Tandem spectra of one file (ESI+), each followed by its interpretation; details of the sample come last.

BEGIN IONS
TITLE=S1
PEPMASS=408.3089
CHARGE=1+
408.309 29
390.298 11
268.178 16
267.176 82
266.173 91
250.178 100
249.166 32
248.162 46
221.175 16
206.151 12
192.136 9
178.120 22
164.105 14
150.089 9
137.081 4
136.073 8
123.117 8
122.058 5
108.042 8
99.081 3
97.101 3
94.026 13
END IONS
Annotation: Neutral losses: H2O to 390.298. By mass alone: 123.117 C9H15+. RT 27.8 min.

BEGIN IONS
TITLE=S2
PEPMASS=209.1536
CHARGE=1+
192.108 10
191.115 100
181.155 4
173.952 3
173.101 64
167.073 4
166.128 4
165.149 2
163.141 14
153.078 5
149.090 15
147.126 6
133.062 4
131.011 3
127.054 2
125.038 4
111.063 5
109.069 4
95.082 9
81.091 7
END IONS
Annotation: Ion formula C13H21O2+; adduct and structure open. This scan alone may not settle the call. Much of the strong signal is not assigned to this ion. RT 27.8 min.

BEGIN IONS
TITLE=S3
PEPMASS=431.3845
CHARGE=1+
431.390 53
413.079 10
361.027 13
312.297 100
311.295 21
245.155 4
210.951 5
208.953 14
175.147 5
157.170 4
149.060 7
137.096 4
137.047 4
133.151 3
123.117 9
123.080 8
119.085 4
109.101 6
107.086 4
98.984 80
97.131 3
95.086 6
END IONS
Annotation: By mass alone: 123.117 C9H15+, 109.101 C8H13+, 95.086 C7H11+. RT 27.9 min.

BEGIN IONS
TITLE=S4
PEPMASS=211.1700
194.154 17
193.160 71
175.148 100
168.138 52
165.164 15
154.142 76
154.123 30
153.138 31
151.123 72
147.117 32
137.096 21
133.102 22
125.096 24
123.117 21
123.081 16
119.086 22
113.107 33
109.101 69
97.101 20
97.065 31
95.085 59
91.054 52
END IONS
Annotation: Neutral losses: H2O to 193.160, CH2O2 to 165.164. By mass alone: 165.164 C12H21+, 123.117 C9H15+, 109.101 C8H13+, 97.101 C7H13+, 95.085 C7H11+. RT 28.1 min.

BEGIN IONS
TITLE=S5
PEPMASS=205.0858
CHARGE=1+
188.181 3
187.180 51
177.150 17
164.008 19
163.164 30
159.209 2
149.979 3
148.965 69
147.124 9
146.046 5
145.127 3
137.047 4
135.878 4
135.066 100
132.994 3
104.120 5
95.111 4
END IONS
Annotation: Ion formula C12H13O3+; adduct and structure open. This scan alone may not settle the call. Much of the strong signal is not assigned to this ion. RT 28.2 min.

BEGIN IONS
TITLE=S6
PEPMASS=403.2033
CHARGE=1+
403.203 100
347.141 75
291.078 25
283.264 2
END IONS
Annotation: Ion formula probably C23H32O4P+. RT 28.3 min.
Peaks: 291.078 C15H16O4P+ | 347.141 C19H24O4P+ | 403.203 C23H32O4P+ (precursor)
Structure candidates for C23H31O4P [M+H]+, most likely first: Cc1cc2c(c(C(C)(C)C)c1)OP(=O)(O)Oc1c(cc(C)cc1C(C)(C)C)C2 (16%) | other (84%)

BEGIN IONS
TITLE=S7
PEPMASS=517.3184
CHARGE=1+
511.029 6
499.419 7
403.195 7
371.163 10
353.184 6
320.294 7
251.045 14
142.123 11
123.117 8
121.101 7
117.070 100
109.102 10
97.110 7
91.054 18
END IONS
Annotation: By mass alone: 123.117 C9H15+, 121.101 C9H13+, 117.070 C9H9+, 109.102 C8H13+, 91.054 C7H7+. Commonly read as 91.054 (benzyl or tropylium), though other structures fit. RT 28.3 min.

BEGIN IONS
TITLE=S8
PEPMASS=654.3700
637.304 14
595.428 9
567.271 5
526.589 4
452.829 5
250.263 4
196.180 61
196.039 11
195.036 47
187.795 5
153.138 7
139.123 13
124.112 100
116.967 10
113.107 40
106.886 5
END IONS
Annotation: By mass alone: 139.123 C8H15N2+, 124.112 C8H14N+, 113.107 C6H13N2+. RT 28.3 min.

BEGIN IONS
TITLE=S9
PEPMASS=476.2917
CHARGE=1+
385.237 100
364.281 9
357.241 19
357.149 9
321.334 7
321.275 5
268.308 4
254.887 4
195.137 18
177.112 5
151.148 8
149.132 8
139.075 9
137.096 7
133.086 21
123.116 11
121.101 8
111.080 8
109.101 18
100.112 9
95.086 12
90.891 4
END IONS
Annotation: By mass alone: 151.148 C11H19+, 109.101 C8H13+, 100.112 C6H14N+, 95.086 C7H11+. RT 28.3 min.

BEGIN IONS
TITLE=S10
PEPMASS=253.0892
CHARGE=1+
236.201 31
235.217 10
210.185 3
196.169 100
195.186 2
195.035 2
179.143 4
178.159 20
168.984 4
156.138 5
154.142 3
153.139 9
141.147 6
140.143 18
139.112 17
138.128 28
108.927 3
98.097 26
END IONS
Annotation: No confident match or formula. RT 28.6 min.

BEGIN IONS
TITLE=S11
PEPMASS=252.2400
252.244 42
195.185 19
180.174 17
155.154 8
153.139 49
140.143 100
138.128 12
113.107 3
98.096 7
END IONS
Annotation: Unknown. RT 28.6 min.

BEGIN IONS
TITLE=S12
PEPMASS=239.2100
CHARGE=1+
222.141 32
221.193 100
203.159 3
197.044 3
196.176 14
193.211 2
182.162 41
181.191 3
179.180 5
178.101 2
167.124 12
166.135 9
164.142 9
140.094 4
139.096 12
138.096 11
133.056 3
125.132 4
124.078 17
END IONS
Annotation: Ion formula C14H27N2O+; adduct and structure open. This scan alone may not settle the call. Much of the strong signal is not assigned to this ion. RT 28.6 min.

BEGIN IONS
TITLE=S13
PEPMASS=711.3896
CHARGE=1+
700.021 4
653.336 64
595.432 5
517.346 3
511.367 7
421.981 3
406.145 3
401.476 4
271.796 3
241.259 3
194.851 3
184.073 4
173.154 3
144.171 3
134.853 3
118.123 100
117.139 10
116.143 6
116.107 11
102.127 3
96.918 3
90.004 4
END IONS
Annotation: By mass alone: 118.123 C6H16NO+, 117.139 C6H17N2+, 116.143 C7H18N+. RT 28.6 min.

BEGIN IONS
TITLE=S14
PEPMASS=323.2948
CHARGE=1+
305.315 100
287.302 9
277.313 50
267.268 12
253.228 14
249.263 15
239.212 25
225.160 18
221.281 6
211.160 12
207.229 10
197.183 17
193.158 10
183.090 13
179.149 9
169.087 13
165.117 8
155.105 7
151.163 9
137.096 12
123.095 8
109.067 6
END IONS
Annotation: Ion formula C21H39O2+; adduct and structure open. This scan alone may not settle the call. Much of the strong signal is not assigned to this ion. RT 28.9 min.

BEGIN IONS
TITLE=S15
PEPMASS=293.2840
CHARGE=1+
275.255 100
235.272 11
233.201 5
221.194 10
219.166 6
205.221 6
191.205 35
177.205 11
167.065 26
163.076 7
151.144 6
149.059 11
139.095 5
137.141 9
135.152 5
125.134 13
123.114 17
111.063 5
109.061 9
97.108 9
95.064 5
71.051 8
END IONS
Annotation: Ion formula C20H37O+; adduct and structure open. This scan alone may not settle the call. Much of the strong signal is not assigned to this ion. RT 28.9 min.

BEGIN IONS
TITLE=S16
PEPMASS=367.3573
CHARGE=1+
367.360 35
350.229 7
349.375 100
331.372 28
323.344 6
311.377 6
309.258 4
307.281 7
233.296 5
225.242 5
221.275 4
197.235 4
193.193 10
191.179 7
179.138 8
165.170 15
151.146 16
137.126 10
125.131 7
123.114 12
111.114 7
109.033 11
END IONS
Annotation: Ion formula probably C24H47O2+. Much of the strong signal is not assigned to this ion. RT 29.0 min.

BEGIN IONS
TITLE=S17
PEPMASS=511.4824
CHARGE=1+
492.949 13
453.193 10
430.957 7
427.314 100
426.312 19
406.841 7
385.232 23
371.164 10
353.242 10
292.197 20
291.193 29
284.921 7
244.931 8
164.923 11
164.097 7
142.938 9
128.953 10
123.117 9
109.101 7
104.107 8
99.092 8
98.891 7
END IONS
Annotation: By mass alone: 123.117 C9H15+, 109.101 C8H13+, 104.107 C5H14NO+, 99.092 C5H11N2+. RT 29.0 min.

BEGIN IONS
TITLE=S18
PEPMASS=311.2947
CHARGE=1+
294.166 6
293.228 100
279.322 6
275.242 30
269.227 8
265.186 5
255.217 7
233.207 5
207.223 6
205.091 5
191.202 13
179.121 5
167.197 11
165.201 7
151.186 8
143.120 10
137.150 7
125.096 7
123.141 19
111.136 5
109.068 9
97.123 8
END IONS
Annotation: Ion formula probably C20H39O2+. Much of the strong signal is not assigned to this ion. RT 29.1 min.

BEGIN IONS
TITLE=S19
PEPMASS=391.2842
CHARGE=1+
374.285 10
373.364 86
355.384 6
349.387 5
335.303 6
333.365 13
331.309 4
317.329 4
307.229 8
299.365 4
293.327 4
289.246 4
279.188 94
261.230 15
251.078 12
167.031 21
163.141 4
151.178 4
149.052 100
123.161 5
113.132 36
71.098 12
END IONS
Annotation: Ion formula C24H39O4+; adduct and structure open. This scan alone may not settle the call. Much of the strong signal is not assigned to this ion. RT 29.3 min.

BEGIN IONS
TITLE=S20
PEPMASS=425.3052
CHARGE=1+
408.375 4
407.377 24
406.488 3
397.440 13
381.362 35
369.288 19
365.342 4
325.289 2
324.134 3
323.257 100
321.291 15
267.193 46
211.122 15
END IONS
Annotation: Ion formula probably C28H41O3+. This scan alone may not settle the call. RT 29.4 min.

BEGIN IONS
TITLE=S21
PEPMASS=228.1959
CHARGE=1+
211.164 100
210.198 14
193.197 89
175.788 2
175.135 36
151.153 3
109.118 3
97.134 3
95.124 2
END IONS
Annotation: Ion formula C13H26NO2+; adduct and structure open. This scan alone may not settle the call. Much of the strong signal is not assigned to this ion. RT 29.4 min.

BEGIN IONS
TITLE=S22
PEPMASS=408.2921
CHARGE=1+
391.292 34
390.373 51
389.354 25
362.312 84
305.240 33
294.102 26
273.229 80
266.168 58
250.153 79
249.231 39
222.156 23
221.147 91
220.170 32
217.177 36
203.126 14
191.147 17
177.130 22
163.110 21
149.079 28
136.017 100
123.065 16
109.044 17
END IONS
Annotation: Ion formula C24H42NO2S+; adduct and structure open. This scan alone may not settle the call. Much of the strong signal is not assigned to this ion. RT 29.5 min.

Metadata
Sample origin: Homo sapiens
Mass spectrometer: LTQ Orbitrap Velos
Study design: Primary human airway epithelial cells were infected with icMERS-CoV or mock-infected and collected over a time course (0 to 48 h) for lipidomics. The design allows comparison of infected versus mock cells at matched time points.
Treatment: mock infection
Material: primary human airway epithelial cells
Extract: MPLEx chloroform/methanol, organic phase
Time: 36 h
Method: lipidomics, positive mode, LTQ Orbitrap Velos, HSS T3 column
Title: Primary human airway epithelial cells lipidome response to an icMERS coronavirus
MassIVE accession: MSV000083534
